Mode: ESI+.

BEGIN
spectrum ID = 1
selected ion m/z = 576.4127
89.0566 , 8 / 121.0603 , 4 / 133.0827 , 5 / 147.0786 , 3 C10H11O+
165.0888 , 4 C10H13O2+ / 177.1114 , 6 C8H17O4+ / 233.1889 , 8 C16H25O+ / 277.2174 , 8 C18H29O2+
278.2258 , 2 / 447.2596 , 8 C22H39O9+ (loss of C8H19N) / 559.3852 , 34 C30H55O9+ (loss of NH3) / 560.3832 , 18
561.3931 , 3 / 576.4124 , 100 C30H58NO9+ (precursor)
END
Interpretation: [M+NH4]+ of C30H54O9, probably Anapoe-X-114, CC(C)(C)CC(C)(C)c1ccc(OCCOCCOCCOCCOCCOCCOCCOCCO)cc1. (p = 0.74). Observed at 552 s.
Ranked candidates for C30H54O9 [M+NH4]+: Anapoe-X-114, CC(C)(C)CC(C)(C)c1ccc(OCCOCCOCCOCCOCCOCCOCCOCCO)cc1: 0.74; CCCCCCCCc1ccc(OCCOCCOCCOCCOCCOCCOCCOCCO)cc1: 0.04; something else: 0.22

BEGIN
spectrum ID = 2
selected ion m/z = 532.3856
89.0563 , 27 / 121.0606 , 5 / 133.0838 , 34 / 165.0923 , 7
177.1105 , 16 / 209.1174 , 7 C12H17O3+ / 233.1915 , 18 / 277.2159 , 35 C18H29O2+
278.2158 , 6 / 403.2292 , 18 C20H35O8+ (loss of C8H19N) / 404.2461 , 5 / 515.3600 , 67 C28H51O8+ (loss of NH3)
516.3604 , 31 / 532.3826 , 100 C28H54NO8+ (precursor)
END
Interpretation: Tentatively CC(C)(C)CC(C)(C)c1ccc(OCCOCCOCCOCCOCCOCCOCCO)cc1 (C28H50O8, [M+NH4]+). Likely class: Benzene and substituted derivatives. A better scan would help confirm this. (p = 0.61). Observed at 552 s.
Ranked candidates for C28H50O8 [M+NH4]+: CC(C)(C)CC(C)(C)c1ccc(OCCOCCOCCOCCOCCOCCOCCO)cc1: 0.61; CCCCCCCCc1ccc(OCCOCCOCCOCCOCCOCCOCCO)cc1: 0.03; something else: 0.36

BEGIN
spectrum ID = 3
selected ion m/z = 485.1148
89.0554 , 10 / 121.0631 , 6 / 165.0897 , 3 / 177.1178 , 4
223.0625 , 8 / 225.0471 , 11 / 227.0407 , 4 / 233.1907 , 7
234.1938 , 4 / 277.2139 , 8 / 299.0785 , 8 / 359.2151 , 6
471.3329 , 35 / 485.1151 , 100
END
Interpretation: Tentative composition C23H21F3N2NaO3S+. This ion alone may not settle the call. Observed at 552 s.

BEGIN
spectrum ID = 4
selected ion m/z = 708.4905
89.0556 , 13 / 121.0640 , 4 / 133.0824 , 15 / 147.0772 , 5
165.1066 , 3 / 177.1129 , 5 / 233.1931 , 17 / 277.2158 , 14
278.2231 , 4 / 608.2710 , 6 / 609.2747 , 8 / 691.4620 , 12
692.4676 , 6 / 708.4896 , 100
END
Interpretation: The ion is C36H70NO12+. A better scan would help confirm this. Observed at 553 s.

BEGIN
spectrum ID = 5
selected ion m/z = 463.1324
167.0522 , 10 / 223.0643 , 100 C14H8FN2+ / 224.0619 , 21 / 225.0441 , 63
226.0470 , 20 / 227.0404 , 12 / 283.0353 , 15 / 284.0324 , 11
297.0835 , 55 / 298.0832 , 16 / 299.0613 , 83 / 300.0609 , 32
355.0686 , 24 / 371.0996 , 23
END
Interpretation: Tentative composition C23H22F3N2O3S+. A better scan would help confirm this. (p = 0.79). Observed at 553 s.

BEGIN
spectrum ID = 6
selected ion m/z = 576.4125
89.0571 , 8 / 121.0605 , 4 / 133.0830 , 8 / 165.0871 , 3
177.1146 , 5 / 233.1897 , 10 C16H25O+ / 234.1951 , 2 / 277.2170 , 7 C18H29O2+
321.2435 , 4 / 447.2585 , 7 C22H39O9+ (loss of C8H19N) / 559.3847 , 38 C30H55O9+ (loss of NH3) / 560.3908 , 16
561.3835 , 4 / 576.4121 , 100 C30H58NO9+ (precursor)
END
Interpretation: [M+NH4]+ of C30H54O9, probably Anapoe-X-114, CC(C)(C)CC(C)(C)c1ccc(OCCOCCOCCOCCOCCOCCOCCOCCO)cc1. Likely class: Benzene and substituted derivatives. (p = 0.73). Observed at 553 s.
Ranked candidates for C30H54O9 [M+NH4]+: Anapoe-X-114, CC(C)(C)CC(C)(C)c1ccc(OCCOCCOCCOCCOCCOCCOCCOCCO)cc1: 0.73; CCCCCCCCc1ccc(OCCOCCOCCOCCOCCOCCOCCOCCO)cc1: 0.04; something else: 0.23

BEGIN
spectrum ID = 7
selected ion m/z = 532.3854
89.0548 , 14 / 121.0612 , 11 / 133.0832 , 13 / 147.0794 , 6 C10H11O+
165.0874 , 8 / 177.1123 , 12 / 209.1129 , 5 / 233.1923 , 11
235.1341 , 5 / 277.2165 , 18 C18H29O2+ / 403.2323 , 13 C20H35O8+ (loss of C8H19N) / 515.3599 , 58 C28H51O8+ (loss of NH3)
516.3613 , 23 / 532.3864 , 100 C28H54NO8+ (precursor)
END
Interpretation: [M+NH4]+ of C28H50O8, probably CC(C)(C)CC(C)(C)c1ccc(OCCOCCOCCOCCOCCOCCOCCO)cc1. Likely class: Benzene and substituted derivatives. (p = 0.74). Observed at 553 s.
Ranked candidates for C28H50O8 [M+NH4]+: CC(C)(C)CC(C)(C)c1ccc(OCCOCCOCCOCCOCCOCCOCCO)cc1: 0.74; CCCCCC(C)(C)c1ccc(OCCOCCOCCOCCOCCOCCOCCO)cc1: 0.04; something else: 0.22

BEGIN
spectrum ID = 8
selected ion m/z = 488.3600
89.0553 , 14 / 121.0621 , 11 / 133.0820 , 16 / 177.1153 , 6
233.1929 , 8 / 277.2169 , 15 / 359.2062 , 43 C18H31O7+ (loss of C8H19N) / 431.2380 , 5
471.3335 , 100 C26H47O7+ (loss of NH3) / 472.3380 , 19 / 473.3358 , 7 / 485.1180 , 19
486.1127 , 20 / 488.3619 , 48 C26H50NO7+ (precursor)
END
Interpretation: [M+NH4]+ of C26H46O7, probably CC(C)(C)CC(C)(C)c1ccc(OCCOCCOCCOCCOCCOCCO)cc1. Likely class: Benzene and substituted derivatives. A better scan would help confirm this. (p = 0.72). Observed at 554 s.
Ranked candidates for C26H46O7 [M+NH4]+: CC(C)(C)CC(C)(C)c1ccc(OCCOCCOCCOCCOCCOCCO)cc1: 0.72; something else: 0.28

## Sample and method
Source: Citrus sinensis
Mass spectrometer: maXis 4G
Sample metadata: extract: ethanol (100%); material: leaf
Title: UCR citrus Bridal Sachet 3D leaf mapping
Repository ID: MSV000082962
